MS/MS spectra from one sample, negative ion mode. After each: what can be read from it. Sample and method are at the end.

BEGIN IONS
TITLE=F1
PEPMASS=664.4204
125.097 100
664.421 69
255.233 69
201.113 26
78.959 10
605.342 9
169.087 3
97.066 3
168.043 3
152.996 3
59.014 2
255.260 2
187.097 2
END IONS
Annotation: Tentatively the lipid PC 25:1;O2 (C33H64NO10P, [M-H]-). Collision energy 27.5.
Annotated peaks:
- m/z 664.421 C33H63NO10P- precursor
- m/z 255.233 C16H31O2-
- m/z 201.113 C10H17O4-
- m/z 125.097 C8H13O-
- m/z 78.959 O3P-

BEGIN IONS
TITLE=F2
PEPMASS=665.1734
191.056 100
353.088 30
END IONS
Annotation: Ion C30H33O17-, likely [M-H]- of C30H34O17; structure open. Collision energy 27.5.
Annotated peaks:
- m/z 353.088 C16H17O9-
- m/z 191.056 C7H11O6-

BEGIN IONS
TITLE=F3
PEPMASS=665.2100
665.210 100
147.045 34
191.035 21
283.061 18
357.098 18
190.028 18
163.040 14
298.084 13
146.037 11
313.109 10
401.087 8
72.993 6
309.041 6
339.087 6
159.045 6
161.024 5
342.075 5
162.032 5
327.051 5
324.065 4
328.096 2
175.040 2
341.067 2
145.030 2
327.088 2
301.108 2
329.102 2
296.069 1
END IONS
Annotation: Ion formula probably C31H37O16-. Collision energy 27.5.
Annotated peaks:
- m/z 665.210 C31H37O16- precursor
- m/z 401.087 C20H17O9-
- m/z 357.098 C19H17O7-
- m/z 342.075 C18H14O7-•
- m/z 341.067 C18H13O7-
- m/z 339.087 C19H15O6-
- m/z 329.102 C18H17O6-
- m/z 327.088 C18H15O6-
- m/z 327.051 C17H11O7-
- m/z 324.065 C18H12O6-•
- m/z 313.109 C18H17O5-
- m/z 309.041 C17H9O6-
- m/z 301.108 C17H17O5-
- m/z 298.084 C17H14O5-•
- m/z 283.061 C16H11O5-
- m/z 191.035 C10H7O4-
- m/z 190.028 C10H6O4-•
- m/z 175.040 C10H7O3-
- m/z 163.040 C9H7O3-
- m/z 162.032 C9H6O3-•
- m/z 161.024 C9H5O3-
- m/z 159.045 C10H7O2-
- m/z 147.045 C9H7O2-
- m/z 146.037 C9H6O2-•
- m/z 145.030 C9H5O2-
- m/z 72.993 C2HO3-

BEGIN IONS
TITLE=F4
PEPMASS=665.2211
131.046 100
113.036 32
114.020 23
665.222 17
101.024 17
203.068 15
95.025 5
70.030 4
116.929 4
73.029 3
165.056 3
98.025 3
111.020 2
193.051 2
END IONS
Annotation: By mass alone: 114.020 C4H4NO3-, 113.036 C4H5N2O2-, 101.024 C4H5O3-. Candidate ion formulas, none certain: C31H33N6O11- (96% of fragment height). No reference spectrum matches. Collision energy 27.5.

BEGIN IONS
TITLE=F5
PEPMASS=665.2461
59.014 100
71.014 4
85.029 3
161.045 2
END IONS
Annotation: Candidate ion formulas, none certain: C32H41O15- (100% of fragment height). The first would be C32H42O15 as [M-H]-. Under C32H41O15-: main product ions: 71.014 C3H3O2-, 59.014 C2H3O2-. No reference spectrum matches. Collision energy 27.5.

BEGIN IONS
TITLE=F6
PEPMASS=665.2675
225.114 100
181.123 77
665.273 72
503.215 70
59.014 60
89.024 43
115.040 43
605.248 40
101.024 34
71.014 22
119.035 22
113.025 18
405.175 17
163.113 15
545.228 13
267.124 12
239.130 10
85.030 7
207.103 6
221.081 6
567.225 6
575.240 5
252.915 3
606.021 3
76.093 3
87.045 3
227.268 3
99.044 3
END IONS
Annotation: Precursor loses C2H4O2 to 605.248, C6H10O5 to 503.215. Candidate ion formulas, none certain: C29H45O17- (94% of fragment height). Under C29H45O17-: fragments: 605.248 C27H41O15-, 503.215 C23H35O12-, 405.175 C18H29O10-, 267.124 C14H19O5-, 239.130 C13H19O4-, 225.114 C12H17O4-, 221.081 C12H13O4-, 207.103 C12H15O3-, 181.123 C11H17O2-, 163.113 C11H15O-, 119.035 C4H7O4-, 115.040 C5H7O3-, 113.025 C5H5O3-, 101.024 C4H5O3-, 89.024 C3H5O3-, 85.030 C4H5O2-, 71.014 C3H3O2-, 59.014 C2H3O2-. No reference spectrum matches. Collision energy 27.5.

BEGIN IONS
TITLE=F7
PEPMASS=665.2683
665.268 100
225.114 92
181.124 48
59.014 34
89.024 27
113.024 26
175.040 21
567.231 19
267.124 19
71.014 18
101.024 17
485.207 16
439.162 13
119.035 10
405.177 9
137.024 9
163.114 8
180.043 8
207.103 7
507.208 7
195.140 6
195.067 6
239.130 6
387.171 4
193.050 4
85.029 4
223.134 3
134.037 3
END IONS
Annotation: Precursor loses C6H12O6 to 485.207. By mass alone: 163.114 C11H15O-, 113.024 C5H5O3-, 101.024 C4H5O3-, 89.024 C3H5O3-, 71.014 C3H3O2-, 59.014 C2H3O2-. Commonly read as 113.024 (hexuronic acid or hexose fragment), 89.024 (lactate), though other structures fit. Candidate ion formulas, none certain: C29H45O17- (95% of fragment height). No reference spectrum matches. Collision energy 27.5.

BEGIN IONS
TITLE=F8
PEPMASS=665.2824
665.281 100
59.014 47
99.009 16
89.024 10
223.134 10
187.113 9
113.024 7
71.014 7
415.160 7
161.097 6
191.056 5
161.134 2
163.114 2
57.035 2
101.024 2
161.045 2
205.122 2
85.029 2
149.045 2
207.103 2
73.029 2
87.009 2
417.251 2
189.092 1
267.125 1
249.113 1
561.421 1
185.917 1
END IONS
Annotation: Ion formula probably C33H45O14-. Collision energy 27.5.
Annotated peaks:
- m/z 665.281 C33H45O14- precursor
- m/z 415.160 C19H27O10-
- m/z 223.134 C13H19O3-
- m/z 191.056 C7H11O6-
- m/z 187.113 C13H15O-
- m/z 163.114 C11H15O-
- m/z 161.134 C12H17-
- m/z 161.097 C11H13O-
- m/z 113.024 C5H5O3-
- m/z 99.009 C4H3O3-
- m/z 89.024 C3H5O3-
- m/z 71.014 C3H3O2-
- m/z 59.014 C2H3O2-

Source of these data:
Study organism: Coptis chinensis
MS platform: Q Exactive
Project: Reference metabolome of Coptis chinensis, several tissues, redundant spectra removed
